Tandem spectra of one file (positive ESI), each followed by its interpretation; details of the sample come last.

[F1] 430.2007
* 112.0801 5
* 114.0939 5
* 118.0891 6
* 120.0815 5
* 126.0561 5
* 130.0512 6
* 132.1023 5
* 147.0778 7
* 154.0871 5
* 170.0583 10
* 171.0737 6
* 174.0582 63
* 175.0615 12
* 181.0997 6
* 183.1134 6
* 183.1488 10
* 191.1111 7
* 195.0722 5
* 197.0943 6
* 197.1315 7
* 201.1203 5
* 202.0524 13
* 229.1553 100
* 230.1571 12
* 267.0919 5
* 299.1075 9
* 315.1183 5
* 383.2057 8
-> Ion formula probably C19H32N3O6S+. RT 6.3 min.
Annotated peaks: 315.1183 = C17H19N2O2S+; 299.1075 = C13H19N2O4S+; 267.0919 = C10H19O6S+; 229.1553 = C11H21N2O3+; 191.1111 = C9H19O2S+; 183.1488 = C10H19N2O+; 183.1134 = C9H15N2O2+; 181.0997 = C6H17N2O2S+; 174.0582 = C7H12NO2S+; 170.0583 = C8H10O4+•; 154.0871 = C8H12NO2+; 132.1023 = C6H14NO2+; 130.0512 = C5H8NO3+; 126.0561 = C6H8NO2+; 120.0815 = C8H10N+

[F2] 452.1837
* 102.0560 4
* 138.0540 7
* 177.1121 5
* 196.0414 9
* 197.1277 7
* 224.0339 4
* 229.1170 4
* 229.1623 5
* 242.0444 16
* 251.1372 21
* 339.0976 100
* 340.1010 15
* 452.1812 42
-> Ion C19H31N3NaO6S+, likely [M+Na]+ of C19H31N3O6S; structure open. This scan alone may not settle the call. RT 6.3 min.
Annotated peaks: 452.1812 = C19H31N3NaO6S+ precursor; 339.0976 = C13H20N2NaO5S+; 251.1372 = C11H20N2NaO3+; 229.1623 = C13H25OS+; 229.1170 = C8H18N2NaO4+; 196.0414 = C7H11NNaO2S+; 177.1121 = C8H17O4+; 102.0560 = C4H8NO2+

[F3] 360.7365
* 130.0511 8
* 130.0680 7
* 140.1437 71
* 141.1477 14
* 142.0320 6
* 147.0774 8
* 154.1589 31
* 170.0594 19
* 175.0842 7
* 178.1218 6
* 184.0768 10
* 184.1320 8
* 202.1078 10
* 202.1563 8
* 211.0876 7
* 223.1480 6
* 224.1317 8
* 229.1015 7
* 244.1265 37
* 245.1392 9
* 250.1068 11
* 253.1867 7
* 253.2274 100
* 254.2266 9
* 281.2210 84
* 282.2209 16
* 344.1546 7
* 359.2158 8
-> By mass alone: 154.1589 C10H20N+, 140.1437 C9H18N+, 130.0511 C5H8NO3+. RT 6.3 min.

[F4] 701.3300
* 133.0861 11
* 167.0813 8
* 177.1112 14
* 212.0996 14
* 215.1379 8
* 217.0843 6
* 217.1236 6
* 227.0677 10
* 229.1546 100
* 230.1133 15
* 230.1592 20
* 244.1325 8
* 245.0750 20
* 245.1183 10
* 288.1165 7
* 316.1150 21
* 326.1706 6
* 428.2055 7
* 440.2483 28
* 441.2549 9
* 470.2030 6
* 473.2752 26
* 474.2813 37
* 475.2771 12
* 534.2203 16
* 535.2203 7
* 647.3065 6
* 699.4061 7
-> Candidate ion formulas, none certain: C40H44F3N4O4+ 0.51. Top candidate: [M+H]+ of C40H43F3N4O4. Under C40H44F3N4O4+: main product ions: 647.3065 C38H42F3N2O4+, 230.1133 C9H16N3O4+, 229.1546 C11H21N2O3+, 217.0843 C11H12F3O+, 215.1379 C8H18F3N2O+, 167.0813 C8H11N2O2+. RT 6.3 min.

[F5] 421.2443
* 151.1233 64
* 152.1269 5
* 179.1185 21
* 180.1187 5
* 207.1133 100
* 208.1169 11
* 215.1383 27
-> Ion C21H33N4O5+, likely [M+H]+ of C21H32N4O5; structure open. RT 6.4 min.
Annotated peaks: 215.1383 = C10H19N2O3+; 207.1133 = C11H15N2O2+; 179.1185 = C10H15N2O+; 151.1233 = C9H15N2+

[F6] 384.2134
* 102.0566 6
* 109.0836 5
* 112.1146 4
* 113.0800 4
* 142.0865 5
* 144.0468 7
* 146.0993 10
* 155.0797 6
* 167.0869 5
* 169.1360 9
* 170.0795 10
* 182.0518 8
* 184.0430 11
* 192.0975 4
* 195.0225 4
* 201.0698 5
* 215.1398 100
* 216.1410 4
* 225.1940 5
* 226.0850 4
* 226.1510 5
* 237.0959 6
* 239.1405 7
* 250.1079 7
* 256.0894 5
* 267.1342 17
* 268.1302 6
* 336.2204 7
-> Ion formula probably C18H30N3O6+. RT 6.4 min.
Annotated peaks: 268.1302 = C12H18N3O4+; 267.1342 = C13H19N2O4+; 250.1079 = C13H16NO4+; 239.1405 = C12H19N2O3+; 215.1398 = C10H19N2O3+; 201.0698 = C16H9+; 192.0975 = C6H14N3O4+; 167.0869 = C13H11+; 142.0865 = C7H12NO2+

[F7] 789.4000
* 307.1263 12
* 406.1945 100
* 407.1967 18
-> Ion formula probably C36H58N6NaO12+. RT 6.5 min.

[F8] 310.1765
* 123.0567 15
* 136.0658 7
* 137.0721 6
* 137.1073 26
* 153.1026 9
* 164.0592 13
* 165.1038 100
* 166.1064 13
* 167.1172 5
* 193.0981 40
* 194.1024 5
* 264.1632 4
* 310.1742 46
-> Composition C15H24N3O4+; not identified further. This scan alone may not settle the call. RT 6.5 min.

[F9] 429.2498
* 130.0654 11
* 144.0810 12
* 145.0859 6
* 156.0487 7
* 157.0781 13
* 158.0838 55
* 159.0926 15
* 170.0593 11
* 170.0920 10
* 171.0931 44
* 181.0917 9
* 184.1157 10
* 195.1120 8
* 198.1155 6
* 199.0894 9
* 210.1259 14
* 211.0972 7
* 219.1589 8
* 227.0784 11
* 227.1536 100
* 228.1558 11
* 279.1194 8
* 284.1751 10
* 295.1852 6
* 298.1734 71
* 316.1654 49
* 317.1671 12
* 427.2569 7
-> Ion C23H33N4O4+, likely [M+H]+ of C23H32N4O4; structure open. This scan alone may not settle the call. RT 6.5 min.
Annotated peaks: 316.1654 = C17H22N3O3+; 284.1751 = C17H22N3O+; 227.1536 = C15H19N2+; 227.0784 = C8H11N4O4+; 219.1589 = C11H23O4+; 210.1259 = C12H18O3+•; 195.1120 = C10H15N2O2+; 171.0931 = C11H11N2+; 170.0920 = C7H12N3O2+; 159.0926 = C10H11N2+; 158.0838 = C10H10N2+•; 145.0859 = C7H13O3+; 144.0810 = C10H10N+; 130.0654 = C9H8N+

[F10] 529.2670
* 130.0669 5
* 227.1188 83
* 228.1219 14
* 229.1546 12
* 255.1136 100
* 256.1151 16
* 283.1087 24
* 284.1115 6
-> Ion formula probably C27H37N4O7+. Another ion of the same compound would help confirm this. RT 6.5 min.
Annotated peaks: 283.1087 = C16H15N2O3+; 255.1136 = C15H15N2O2+; 229.1546 = C11H21N2O3+; 227.1188 = C14H15N2O+

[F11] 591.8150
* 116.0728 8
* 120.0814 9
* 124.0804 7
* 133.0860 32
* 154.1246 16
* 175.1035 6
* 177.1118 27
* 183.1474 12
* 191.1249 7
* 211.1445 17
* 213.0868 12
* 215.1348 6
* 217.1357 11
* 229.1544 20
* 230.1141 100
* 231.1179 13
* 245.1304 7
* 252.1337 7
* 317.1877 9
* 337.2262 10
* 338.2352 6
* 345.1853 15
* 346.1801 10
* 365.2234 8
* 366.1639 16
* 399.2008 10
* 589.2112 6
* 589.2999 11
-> By mass alone: 120.0814 C8H10N+. RT 6.5 min.

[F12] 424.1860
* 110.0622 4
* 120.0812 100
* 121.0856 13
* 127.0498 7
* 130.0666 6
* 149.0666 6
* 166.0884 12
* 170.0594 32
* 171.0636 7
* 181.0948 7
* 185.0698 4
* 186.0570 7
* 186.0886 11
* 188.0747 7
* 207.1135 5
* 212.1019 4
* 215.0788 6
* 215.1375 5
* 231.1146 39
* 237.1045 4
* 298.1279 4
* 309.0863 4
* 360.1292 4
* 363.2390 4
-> Ion formula probably C23H26N3O5+. RT 6.5 min.
Annotated peaks: 309.0863 = C17H13N2O4+; 231.1146 = C13H15N2O2+; 207.1135 = C11H15N2O2+; 186.0886 = C7H12N3O3+; 170.0594 = C11H8NO+; 127.0498 = C5H7N2O2+; 120.0812 = C8H10N+

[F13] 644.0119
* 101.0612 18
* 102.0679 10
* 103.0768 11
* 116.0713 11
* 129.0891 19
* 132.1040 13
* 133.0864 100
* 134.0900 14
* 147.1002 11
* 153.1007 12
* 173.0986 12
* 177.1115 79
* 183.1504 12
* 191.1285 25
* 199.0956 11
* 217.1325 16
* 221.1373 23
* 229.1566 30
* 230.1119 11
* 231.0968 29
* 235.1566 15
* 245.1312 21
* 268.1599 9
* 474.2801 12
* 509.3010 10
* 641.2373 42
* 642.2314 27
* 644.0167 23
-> By mass alone: 116.0713 C5H10NO2+. RT 6.5 min.

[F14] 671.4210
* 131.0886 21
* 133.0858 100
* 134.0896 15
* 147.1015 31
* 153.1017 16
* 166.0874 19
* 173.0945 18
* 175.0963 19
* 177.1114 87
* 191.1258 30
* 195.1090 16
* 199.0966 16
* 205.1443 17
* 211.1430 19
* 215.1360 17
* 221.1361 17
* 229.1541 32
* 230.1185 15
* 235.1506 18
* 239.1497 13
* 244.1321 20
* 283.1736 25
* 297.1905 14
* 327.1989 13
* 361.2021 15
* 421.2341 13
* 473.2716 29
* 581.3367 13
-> By mass alone: 166.0874 C9H12NO2+. RT 6.6 min.

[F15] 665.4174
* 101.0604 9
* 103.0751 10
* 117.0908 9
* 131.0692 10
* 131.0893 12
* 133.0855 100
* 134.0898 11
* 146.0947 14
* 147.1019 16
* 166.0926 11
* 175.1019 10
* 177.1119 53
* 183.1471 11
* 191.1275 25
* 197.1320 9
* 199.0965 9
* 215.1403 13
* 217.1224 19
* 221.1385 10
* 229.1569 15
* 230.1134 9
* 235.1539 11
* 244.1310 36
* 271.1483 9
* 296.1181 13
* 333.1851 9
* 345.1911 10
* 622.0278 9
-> By mass alone: 101.0604 C5H9O2+. RT 6.6 min.

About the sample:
Source: Staphylococcus aureus
Mass spectrometer: maXis
Sample: treatment: monoculture; medium: BHI with XAD16; setting: anaerobic; extract: methanol-water (4:1); method: C18 reversed phase, maXis Q-TOF, ESI positive; material: culture XAD16 extract; strain: JE2
Dataset: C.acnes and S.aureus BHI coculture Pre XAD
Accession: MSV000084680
